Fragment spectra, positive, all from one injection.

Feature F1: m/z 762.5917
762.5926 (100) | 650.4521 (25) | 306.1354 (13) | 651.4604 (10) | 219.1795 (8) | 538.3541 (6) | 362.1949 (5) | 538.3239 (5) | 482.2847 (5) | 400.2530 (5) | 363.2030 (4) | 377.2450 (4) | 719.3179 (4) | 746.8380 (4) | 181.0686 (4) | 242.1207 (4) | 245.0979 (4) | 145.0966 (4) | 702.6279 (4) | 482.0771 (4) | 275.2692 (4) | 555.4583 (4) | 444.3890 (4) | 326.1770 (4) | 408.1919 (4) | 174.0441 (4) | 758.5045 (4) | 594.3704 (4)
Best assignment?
Fragments with one fitting formula: 145.0966 C6H13N2O2+. No formula scored well. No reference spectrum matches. Observed at 10.9 min.

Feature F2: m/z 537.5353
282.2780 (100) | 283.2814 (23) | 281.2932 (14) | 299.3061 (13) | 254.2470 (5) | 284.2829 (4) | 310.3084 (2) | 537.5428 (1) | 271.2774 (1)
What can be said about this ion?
Tentatively N-[2-(hexadecanoylamino)ethyl]hexadecanamide, CCCCCCCCCCCCCCCC(=O)NCCNC(=O)CCCCCCCCCCCCCCC or a related isomer (C34H68N2O2, [M+H]+). Likely class: Fatty Acyls. Confidence 0.68. Observed at 10.5 min.
Chance of each structure for C34H68N2O2 [M+H]+: N-[2-(hexadecanoylamino)ethyl]hexadecanamide, CCCCCCCCCCCCCCCC(=O)NCCNC(=O)CCCCCCCCCCCCCCC: 0.68; something else: 0.32
Peaks: 254.2470: C16H32NO+; 281.2932: C18H37N2+; 282.2780: C18H36NO+; 299.3061: C18H39N2O+

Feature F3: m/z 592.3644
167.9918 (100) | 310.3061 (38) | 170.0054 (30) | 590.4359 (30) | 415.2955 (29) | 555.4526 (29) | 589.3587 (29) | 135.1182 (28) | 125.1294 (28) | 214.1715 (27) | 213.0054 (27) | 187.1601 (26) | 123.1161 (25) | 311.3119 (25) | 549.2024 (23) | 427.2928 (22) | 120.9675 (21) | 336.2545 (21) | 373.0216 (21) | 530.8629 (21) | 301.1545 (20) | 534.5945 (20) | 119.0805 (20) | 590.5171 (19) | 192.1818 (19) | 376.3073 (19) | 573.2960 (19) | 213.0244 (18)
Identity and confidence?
Fragments with one fitting formula: 135.1182 C10H15+, 119.0805 C4H11N2O2+. No formula scored well. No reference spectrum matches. Observed at 10.5 min.

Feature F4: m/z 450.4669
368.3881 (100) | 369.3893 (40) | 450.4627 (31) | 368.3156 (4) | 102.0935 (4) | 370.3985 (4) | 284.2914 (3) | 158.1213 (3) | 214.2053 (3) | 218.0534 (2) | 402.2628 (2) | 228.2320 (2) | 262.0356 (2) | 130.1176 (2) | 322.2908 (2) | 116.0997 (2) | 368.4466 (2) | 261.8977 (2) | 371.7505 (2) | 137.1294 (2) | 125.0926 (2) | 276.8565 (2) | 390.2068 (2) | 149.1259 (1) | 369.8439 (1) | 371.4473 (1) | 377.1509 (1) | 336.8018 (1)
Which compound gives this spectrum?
Best ion formula, uncertain: C30H60NO+. This scan alone may not settle the call. Confidence 0.69. Observed at 10.6 min.
Peaks: 368.3881: C24H50NO+ loss of C6H10; 450.4627: C30H60NO+ (precursor)

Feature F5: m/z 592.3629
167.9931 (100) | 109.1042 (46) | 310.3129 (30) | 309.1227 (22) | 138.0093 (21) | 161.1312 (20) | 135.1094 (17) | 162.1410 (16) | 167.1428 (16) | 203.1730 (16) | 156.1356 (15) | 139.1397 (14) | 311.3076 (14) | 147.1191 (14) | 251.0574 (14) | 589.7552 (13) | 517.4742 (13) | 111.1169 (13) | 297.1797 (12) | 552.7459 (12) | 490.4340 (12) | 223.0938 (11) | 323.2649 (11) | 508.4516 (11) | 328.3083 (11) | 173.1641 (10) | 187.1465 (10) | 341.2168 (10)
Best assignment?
Fragments with one fitting formula: 111.1169 C8H15+. No formula scored well. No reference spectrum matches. Observed at 10.6 min.

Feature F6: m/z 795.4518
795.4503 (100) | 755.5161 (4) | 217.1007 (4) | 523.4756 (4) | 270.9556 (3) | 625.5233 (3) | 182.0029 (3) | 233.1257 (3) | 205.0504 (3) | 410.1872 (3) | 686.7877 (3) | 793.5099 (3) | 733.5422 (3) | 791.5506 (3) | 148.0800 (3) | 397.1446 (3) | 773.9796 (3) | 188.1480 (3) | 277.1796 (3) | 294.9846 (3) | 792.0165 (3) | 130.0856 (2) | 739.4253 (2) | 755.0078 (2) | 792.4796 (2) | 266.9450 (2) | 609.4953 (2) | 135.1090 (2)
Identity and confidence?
Best ion formula, uncertain: C42H67O14+. Observed at 10.5 min.

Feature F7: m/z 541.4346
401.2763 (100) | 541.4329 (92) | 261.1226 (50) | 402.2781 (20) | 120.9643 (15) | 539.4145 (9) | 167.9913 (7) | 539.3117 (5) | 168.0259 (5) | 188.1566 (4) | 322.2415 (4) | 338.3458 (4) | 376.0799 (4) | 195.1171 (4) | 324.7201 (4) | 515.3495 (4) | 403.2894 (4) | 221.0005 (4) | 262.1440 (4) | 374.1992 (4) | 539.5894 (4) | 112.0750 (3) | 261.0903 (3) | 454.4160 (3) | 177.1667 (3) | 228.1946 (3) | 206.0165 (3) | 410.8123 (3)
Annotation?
Tentatively tris-decyl phosphate, CCCCCCCCCCOP(=O)(OCCCCCCCCCC)OCCCCCCCCCC or a related isomer (C30H63O4P, [M+Na]+). Another ion of the same compound would help confirm this. Confidence 0.50. Observed at 10.1 min.
Peaks: 261.1226: C10H23NaO4P+; 401.2763: C20H43NaO4P+; 541.4329: C30H63NaO4P+ (precursor)

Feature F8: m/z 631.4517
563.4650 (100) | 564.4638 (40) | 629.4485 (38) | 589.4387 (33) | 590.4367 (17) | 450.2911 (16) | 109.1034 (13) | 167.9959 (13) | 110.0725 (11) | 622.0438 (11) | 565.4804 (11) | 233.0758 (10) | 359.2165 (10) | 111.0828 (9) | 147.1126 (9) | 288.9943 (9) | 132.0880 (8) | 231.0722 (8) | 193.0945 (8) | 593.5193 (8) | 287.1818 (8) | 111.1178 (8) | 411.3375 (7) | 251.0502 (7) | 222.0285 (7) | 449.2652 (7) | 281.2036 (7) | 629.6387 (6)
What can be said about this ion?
Fragments with one fitting formula: 147.1126 C6H15N2O2+, 111.1178 C8H15+. No formula scored well. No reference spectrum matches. Observed at 10.3 min.

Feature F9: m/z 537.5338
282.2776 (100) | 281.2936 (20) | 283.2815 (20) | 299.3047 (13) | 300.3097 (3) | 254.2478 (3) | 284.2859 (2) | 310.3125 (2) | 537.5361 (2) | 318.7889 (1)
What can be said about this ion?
Tentatively N-[2-(hexadecanoylamino)ethyl]hexadecanamide, CCCCCCCCCCCCCCCC(=O)NCCNC(=O)CCCCCCCCCCCCCCC or a related isomer (C34H68N2O2, [M+H]+). Likely class: Fatty Acyls. Confidence 0.68. Observed at 10.5 min.
Chance of each structure for C34H68N2O2 [M+H]+: N-[2-(hexadecanoylamino)ethyl]hexadecanamide, CCCCCCCCCCCCCCCC(=O)NCCNC(=O)CCCCCCCCCCCCCCC: 0.68; something else: 0.32
Peaks: 281.2936: C18H37N2+; 282.2776: C18H36NO+; 299.3047: C18H39N2O+; 537.5361: C34H69N2O2+ (precursor)

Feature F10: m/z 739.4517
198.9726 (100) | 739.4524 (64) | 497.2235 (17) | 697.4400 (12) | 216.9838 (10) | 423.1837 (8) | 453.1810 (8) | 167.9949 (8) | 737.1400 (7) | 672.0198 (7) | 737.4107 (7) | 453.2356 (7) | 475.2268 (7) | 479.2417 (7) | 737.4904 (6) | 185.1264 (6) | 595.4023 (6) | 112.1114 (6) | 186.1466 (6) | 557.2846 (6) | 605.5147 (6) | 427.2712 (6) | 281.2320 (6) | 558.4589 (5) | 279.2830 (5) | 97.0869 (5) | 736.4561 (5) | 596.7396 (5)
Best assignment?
Mass differences fit C2H2O to 697.4400. Fragments with one fitting formula: 112.1114 C7H14N+. No formula scored well. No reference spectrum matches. Observed at 10.5 min.

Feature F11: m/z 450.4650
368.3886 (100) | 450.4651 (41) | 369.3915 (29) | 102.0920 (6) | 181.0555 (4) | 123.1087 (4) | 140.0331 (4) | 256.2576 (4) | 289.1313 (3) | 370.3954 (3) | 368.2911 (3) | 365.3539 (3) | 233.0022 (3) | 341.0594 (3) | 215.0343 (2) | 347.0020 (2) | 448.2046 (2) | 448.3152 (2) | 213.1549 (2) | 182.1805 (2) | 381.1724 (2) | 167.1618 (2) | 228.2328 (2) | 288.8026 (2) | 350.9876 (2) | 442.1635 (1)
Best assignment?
Best ion formula, uncertain: C30H60NO+. This scan alone may not settle the call. Confidence 0.69. Observed at 10.6 min.
Peaks: 102.0920: C5H12NO+; 368.3886: C24H50NO+ loss of C6H10; 450.4651: C30H60NO+ (precursor)

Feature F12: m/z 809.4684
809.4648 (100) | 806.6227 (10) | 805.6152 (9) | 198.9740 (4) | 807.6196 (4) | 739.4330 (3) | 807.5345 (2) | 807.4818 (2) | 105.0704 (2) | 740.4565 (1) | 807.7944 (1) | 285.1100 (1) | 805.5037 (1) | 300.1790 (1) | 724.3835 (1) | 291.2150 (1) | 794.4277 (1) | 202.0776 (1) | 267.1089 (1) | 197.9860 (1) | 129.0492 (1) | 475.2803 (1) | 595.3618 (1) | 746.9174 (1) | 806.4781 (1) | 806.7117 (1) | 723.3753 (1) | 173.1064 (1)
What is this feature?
Fragments with one fitting formula: 105.0704 C8H9+. No formula scored well. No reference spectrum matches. Observed at 10.8 min.

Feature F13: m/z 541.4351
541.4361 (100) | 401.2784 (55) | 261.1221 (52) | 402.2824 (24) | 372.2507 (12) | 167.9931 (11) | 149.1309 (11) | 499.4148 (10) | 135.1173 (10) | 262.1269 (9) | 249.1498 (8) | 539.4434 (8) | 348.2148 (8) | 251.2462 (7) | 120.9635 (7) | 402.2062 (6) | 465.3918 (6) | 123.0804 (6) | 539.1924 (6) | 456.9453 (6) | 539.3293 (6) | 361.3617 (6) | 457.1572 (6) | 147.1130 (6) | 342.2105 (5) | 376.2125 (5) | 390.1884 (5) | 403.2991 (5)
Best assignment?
Best ion formula, uncertain: C30H63NaO4P+. Another ion of the same compound would help confirm this. Observed at 10.1 min.

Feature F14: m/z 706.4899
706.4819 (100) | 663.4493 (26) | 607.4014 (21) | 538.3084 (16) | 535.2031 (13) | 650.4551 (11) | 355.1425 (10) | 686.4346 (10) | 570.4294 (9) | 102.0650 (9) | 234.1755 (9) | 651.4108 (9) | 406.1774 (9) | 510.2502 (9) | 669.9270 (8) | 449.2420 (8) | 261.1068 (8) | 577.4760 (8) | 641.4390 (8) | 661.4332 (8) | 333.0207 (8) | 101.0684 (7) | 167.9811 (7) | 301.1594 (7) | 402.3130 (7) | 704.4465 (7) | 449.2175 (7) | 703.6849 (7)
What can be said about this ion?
Mass differences fit C2H7N to 661.4332. Fragments with one fitting formula: 102.0650 C3H8N3O+. No formula scored well. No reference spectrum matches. Observed at 10.8 min.

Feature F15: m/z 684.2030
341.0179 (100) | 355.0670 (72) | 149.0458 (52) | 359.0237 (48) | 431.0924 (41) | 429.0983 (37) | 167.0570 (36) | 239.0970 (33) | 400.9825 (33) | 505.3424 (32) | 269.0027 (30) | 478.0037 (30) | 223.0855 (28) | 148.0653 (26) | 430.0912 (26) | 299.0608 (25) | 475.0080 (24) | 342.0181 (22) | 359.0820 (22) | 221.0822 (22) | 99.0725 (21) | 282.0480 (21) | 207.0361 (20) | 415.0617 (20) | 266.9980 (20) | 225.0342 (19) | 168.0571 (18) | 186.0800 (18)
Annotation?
Reads as siloxane background ion. This scan alone may not settle the call. Confidence 0.93. Observed at 10.8 min.

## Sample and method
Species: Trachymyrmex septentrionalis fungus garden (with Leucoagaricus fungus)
Mass spectrometer: maXis
Health: healthy
Latitude and longitude as deposited: 34.92 N, 79.35 W
Material: fungus garden
Method: UPLC C18 reversed phase, maXis Q-TOF, ESI positive
Setting: North Carolina (colony collection site)
Extract: dichloromethane-methanol 2:1
Study: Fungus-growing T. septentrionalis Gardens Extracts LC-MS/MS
